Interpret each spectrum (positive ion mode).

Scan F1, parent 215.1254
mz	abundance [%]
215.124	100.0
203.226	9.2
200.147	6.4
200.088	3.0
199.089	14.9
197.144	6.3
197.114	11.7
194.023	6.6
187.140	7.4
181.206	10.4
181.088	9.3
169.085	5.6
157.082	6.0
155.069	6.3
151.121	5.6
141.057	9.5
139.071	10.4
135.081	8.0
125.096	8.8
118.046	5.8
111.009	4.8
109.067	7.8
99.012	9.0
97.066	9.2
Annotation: Precursor loses H2O to 197.114. Formula: undetermined. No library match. Eluted at 1.2 min.

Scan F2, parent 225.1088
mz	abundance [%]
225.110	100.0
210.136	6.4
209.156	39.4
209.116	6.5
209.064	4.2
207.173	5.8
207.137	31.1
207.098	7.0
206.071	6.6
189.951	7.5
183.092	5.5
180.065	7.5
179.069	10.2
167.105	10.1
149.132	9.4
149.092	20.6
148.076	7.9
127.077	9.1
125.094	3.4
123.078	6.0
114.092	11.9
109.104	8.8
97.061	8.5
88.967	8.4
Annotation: Precursor loses H2O to 207.098. Formula: undetermined. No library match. Eluted at 1.2 min.

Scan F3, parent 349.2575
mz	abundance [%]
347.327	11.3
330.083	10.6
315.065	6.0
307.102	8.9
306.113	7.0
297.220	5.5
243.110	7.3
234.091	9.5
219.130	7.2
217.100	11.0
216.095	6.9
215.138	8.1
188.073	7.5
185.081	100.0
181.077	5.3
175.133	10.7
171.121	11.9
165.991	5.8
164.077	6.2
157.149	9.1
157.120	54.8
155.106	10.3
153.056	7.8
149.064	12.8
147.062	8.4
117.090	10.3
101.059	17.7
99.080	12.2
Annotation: Ion formula probably C18H37O6+. Confidence 0.80. Eluted at 1.2 min.
Fragment ions: 99.080 C6H11O+ | 101.059 C5H9O2+ | 117.090 C6H13O2+ | 155.106 C9H15O2+ (C9H22O4 lost) | 175.133 C9H19O3+ (C9H18O3 lost) | 185.081 C9H13O4+ (C9H24O2 lost)

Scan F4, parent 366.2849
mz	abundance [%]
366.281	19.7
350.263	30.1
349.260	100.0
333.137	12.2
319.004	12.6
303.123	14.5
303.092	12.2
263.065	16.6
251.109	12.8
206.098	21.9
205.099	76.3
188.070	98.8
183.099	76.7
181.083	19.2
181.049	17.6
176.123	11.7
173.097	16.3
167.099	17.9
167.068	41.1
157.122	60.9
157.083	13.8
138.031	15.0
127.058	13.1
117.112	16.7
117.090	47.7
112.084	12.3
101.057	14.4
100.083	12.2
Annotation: Ion formula probably C18H40NO6+. Another ion of the same compound would help confirm this. Eluted at 1.3 min.

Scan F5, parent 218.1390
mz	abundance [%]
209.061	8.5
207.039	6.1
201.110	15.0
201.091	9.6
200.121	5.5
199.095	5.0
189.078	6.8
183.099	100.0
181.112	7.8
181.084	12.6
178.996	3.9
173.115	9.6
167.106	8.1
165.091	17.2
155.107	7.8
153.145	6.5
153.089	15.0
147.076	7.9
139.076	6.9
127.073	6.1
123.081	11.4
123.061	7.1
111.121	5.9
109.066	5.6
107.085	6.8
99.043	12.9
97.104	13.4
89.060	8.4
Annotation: The ion is C10H20NO4+. This scan alone may not settle the call. Eluted at 1.3 min.

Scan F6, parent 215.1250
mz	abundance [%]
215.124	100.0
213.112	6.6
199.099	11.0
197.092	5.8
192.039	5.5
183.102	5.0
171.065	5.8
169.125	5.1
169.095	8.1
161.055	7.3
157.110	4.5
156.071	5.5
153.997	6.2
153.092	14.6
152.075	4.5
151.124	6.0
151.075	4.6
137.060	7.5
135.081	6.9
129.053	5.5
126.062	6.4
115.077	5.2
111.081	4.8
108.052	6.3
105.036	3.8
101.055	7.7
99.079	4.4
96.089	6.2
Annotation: Formula: undetermined. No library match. Eluted at 1.4 min.

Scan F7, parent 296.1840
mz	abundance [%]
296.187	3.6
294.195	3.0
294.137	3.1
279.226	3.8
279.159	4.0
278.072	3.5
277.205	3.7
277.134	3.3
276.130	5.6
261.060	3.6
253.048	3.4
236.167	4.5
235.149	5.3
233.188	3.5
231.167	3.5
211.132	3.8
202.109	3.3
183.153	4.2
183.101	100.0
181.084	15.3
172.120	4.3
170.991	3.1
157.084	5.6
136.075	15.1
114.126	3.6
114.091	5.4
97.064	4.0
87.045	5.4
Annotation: Ion formula probably C16H26NO4+. Confidence 0.58. Eluted at 1.4 min.
Fragment ions: 87.045 C4H7O2+ | 114.091 C6H12NO+ (C10H14O3 lost) | 136.075 C8H10NO+ (C8H16O3 lost) | 181.084 C10H13O3+ (C6H13NO lost) | 183.101 C10H15O3+ (C6H11NO lost) | 279.159 C16H23O4+ (NH3 lost) | 296.187 C16H26NO4+ precursor

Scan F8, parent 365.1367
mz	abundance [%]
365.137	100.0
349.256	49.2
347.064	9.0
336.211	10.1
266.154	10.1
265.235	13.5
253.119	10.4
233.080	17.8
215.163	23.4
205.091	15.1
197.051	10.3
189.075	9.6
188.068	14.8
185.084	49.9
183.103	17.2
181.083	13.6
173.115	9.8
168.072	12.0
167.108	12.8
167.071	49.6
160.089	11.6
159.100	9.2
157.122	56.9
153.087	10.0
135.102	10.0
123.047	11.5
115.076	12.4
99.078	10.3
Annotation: Ion formula probably C20H22NaO5+. Another ion of the same compound would help confirm this. Eluted at 1.5 min.

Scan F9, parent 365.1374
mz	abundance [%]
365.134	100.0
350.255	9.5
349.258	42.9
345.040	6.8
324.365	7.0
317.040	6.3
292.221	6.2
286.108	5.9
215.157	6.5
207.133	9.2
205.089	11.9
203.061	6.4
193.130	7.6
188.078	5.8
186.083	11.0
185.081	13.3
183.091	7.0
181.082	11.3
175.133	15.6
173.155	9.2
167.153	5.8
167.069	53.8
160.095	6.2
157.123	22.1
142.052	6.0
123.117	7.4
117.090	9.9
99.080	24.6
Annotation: Ion formula probably C20H22NaO5+. Another ion of the same compound would help confirm this. Eluted at 1.5 min.

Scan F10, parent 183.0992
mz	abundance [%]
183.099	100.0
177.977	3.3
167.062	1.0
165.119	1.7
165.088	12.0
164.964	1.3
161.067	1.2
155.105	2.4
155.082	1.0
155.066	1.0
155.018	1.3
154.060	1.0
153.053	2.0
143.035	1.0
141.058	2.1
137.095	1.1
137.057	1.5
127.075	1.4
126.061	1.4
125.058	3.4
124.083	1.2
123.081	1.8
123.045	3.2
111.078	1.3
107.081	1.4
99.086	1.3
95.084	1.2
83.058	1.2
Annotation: Ion formula probably C8H16NaO3+. Confidence 0.69. Eluted at 1.5 min.
Candidates for C8H16O3 [M+Na]+, with the chance of each: Ethyl 3-hydroxyhexanoate, CCCC(O)CC(=O)OCC, p=0.22 | something else, p=0.78
Fragment ions: 111.078 C5H12NaO+ (C3H4O2 lost) | 123.081 C8H11O+ (H5NaO2 lost) | 125.058 C5H10NaO2+ (C3H6O lost) | 127.075 C7H11O2+ (CH5NaO lost) | 137.057 C6H10NaO2+ (C2H6O lost) | 153.053 C6H10NaO3+ (C2H6 lost) | 155.105 C7H16NaO2+ (CO lost) | 165.088 C8H14NaO2+ (H2O lost) | 183.099 C8H16NaO3+ precursor

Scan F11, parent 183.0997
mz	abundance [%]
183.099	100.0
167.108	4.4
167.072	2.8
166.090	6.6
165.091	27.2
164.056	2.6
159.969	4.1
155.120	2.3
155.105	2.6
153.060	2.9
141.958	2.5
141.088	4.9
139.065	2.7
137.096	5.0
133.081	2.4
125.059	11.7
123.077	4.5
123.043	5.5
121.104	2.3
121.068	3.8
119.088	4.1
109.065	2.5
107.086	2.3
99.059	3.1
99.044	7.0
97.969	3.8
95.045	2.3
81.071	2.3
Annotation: Ion formula probably C6H11N6O+. Eluted at 1.6 min.

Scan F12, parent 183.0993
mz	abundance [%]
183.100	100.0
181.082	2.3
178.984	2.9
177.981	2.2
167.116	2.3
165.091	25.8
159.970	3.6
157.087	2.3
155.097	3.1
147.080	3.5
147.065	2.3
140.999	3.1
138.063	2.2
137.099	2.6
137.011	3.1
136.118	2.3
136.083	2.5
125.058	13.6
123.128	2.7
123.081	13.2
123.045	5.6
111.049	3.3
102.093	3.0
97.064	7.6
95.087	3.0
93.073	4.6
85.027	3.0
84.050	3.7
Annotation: Ion formula probably C6H11N6O+. Eluted at 1.6 min.

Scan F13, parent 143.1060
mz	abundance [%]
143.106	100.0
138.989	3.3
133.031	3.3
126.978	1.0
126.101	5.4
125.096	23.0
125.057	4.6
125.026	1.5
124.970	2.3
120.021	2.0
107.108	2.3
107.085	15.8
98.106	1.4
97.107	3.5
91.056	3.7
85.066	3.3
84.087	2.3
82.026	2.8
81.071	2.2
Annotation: Likely formula C8H14O2 ([M+H]+, ion C8H15O2+). Confidence 0.89. Eluted at 1.6 min.
Candidates for C8H14O2 [M+H]+, with the chance of each: gamma-Octanolactone, CCCCC1CCC(=O)O1, p=0.07 | 9-oxabicyclo[3.3.1]nonan-2-ol, OC1CCC2CCCC1O2, p=0.04 | something else, p=0.89
Fragment ions: 85.066 C5H9O+ (C3H6O lost) | 107.085 C8H11+ (2 H2O lost) | 125.096 C8H13O+ (H2O lost) | 143.106 C8H15O2+ precursor

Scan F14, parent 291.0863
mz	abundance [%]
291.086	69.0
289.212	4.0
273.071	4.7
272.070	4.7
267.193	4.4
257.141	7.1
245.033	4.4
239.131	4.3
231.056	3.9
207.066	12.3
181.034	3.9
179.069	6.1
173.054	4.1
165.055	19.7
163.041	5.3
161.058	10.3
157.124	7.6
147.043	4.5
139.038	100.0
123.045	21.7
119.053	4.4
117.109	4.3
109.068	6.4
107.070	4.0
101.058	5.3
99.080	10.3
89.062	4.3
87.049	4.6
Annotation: [M+H]+ of C15H14O6; a weak lead is epicatechin, Oc1cc(O)c2c(c1)OC(c1ccc(O)c(O)c1)C(O)C2 or something close to it. Class: Flavonoids. Confidence 0.55. Eluted at 1.6 min.
Candidates for C15H14O6 [M+H]+, with the chance of each: epicatechin, Oc1cc(O)c2c(c1)OC(c1ccc(O)c(O)c1)C(O)C2, p=0.30 | O=C1C=CC(C2Oc3cc(O)cc(O)c3CC2O)CC1=O, p=0.04 | 3`,4,4`,5,7-Pentahydroxyflavan, Oc1cc(O)c2c(c1)OC(c1ccc(O)c(O)c1)CC2O, p=0.04 | something else, p=0.62
Fragment ions: 123.045 C7H7O2+ (C8H8O4 lost) | 139.038 C7H7O3+ (C8H8O3 lost) | 147.043 C9H7O2+ (C6H8O4 lost) | 165.055 C9H9O3+ (C6H6O3 lost) | 179.069 C10H11O3+ (C5H4O3 lost) | 207.066 C11H11O4+ (C4H4O2 lost) | 291.086 C15H15O6+ precursor

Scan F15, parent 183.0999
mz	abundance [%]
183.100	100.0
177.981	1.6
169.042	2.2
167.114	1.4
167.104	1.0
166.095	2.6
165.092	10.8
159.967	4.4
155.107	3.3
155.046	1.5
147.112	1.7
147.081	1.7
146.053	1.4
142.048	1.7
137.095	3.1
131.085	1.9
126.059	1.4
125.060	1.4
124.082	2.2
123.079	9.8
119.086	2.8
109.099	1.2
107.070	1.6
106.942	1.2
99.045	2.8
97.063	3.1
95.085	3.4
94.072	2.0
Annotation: Likely formula C10H14O3 ([M+H]+, ion C10H15O3+). This scan alone may not settle the call. Confidence 0.77. Eluted at 1.6 min.
Fragment ions: 95.085 C7H11+ (C3H4O3 lost) | 97.063 C6H9O+ (C4H6O2 lost) | 107.070 C4H11O3+ (C6H4 lost) | 119.086 C9H11+ (CH2O2 + H2O lost) | 123.079 C8H11O+ (C2H4O2 lost) | 125.060 C7H9O2+ (C3H6O lost) | 137.095 C9H13O+ (CH2O2 lost) | 147.081 C10H11O+ (2 H2O lost) | 155.107 C9H15O2+ (CO lost) | 165.092 C10H13O2+ (H2O lost) | 183.100 C10H15O3+ precursor

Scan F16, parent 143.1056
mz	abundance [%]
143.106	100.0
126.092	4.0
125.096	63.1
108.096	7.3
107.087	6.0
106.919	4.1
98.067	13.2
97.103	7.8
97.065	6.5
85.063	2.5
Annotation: Likely formula C8H14O2 ([M+H]+, ion C8H15O2+). This scan alone may not settle the call. Confidence 0.86. Eluted at 1.6 min.
Candidates for C8H14O2 [M+H]+, with the chance of each: gamma-Octanolactone, CCCCC1CCC(=O)O1, p=0.08 | 3,6-Octanedione, CCC(=O)CCC(=O)CC, p=0.03 | 6-methylheptane-2,5-dione, CC(=O)CCC(=O)C(C)C, p=0.03 | 3-methylheptane-2,6-dione, CC(=O)CCC(C)C(C)=O, p=0.03 | 2,5-Octanedione, CCCC(=O)CCC(C)=O, p=0.03 | something else, p=0.80
Fragment ions: 97.065 C6H9O+ (C2H6O lost) | 125.096 C8H13O+ (H2O lost) | 143.106 C8H15O2+ precursor

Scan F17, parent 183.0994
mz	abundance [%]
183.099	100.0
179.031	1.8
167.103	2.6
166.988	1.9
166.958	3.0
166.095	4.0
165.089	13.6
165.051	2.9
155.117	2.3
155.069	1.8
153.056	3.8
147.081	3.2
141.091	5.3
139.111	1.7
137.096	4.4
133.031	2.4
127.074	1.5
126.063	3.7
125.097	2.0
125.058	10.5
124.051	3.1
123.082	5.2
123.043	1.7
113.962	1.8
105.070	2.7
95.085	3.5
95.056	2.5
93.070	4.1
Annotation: Ion formula probably C6H11N6O+. This scan alone may not settle the call. Eluted at 1.6 min.

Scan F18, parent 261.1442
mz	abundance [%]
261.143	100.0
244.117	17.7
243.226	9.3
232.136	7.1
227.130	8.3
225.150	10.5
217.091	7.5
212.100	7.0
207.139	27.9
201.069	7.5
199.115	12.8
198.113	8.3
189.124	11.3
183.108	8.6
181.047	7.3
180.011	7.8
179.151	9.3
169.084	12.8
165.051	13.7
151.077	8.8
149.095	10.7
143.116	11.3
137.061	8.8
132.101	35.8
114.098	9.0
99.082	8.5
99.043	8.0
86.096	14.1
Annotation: Likely formula C11H20N2O5 ([M+H]+, ion C11H21N2O5+). Eluted at 1.7 min.

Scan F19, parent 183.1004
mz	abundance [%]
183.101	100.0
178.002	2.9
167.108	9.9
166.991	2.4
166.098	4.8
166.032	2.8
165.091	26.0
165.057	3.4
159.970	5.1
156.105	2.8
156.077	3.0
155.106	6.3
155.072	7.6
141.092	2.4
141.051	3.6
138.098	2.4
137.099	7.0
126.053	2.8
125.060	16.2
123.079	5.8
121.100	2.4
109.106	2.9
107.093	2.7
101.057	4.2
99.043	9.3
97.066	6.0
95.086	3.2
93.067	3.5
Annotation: Likely formula C10H14O3 ([M+H]+, ion C10H15O3+). This scan alone may not settle the call. Confidence 0.84. Eluted at 1.7 min.
Fragment ions: 95.086 C7H11+ (C3H4O3 lost) | 99.043 C5H7O2+ (C5H8O lost) | 121.100 C9H13+ (CH2O3 lost) | 123.079 C8H11O+ (C2H4O2 lost) | 125.060 C7H9O2+ (C3H6O lost) | 141.092 C8H13O2+ (C2H2O lost) | 155.106 C9H15O2+ (CO lost) | 165.091 C10H13O2+ (H2O lost) | 166.098 C10H14O2+• | 183.101 C10H15O3+ precursor

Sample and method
Species named by the depositors: Homo sapiens
Mass spectrometer: maXis
Preparation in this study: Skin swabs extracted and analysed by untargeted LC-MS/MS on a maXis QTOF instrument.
Study design: Skin swabs from people with psoriasis and healthy volunteers were sampled at several body sites (leg, arm, back, hand) to map skin molecules. The design compares psoriasis with healthy skin and includes swab blanks, buffer blanks and QC mixes.
Data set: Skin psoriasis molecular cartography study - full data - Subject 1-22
Keywords: Skin, Psoriasis
Repository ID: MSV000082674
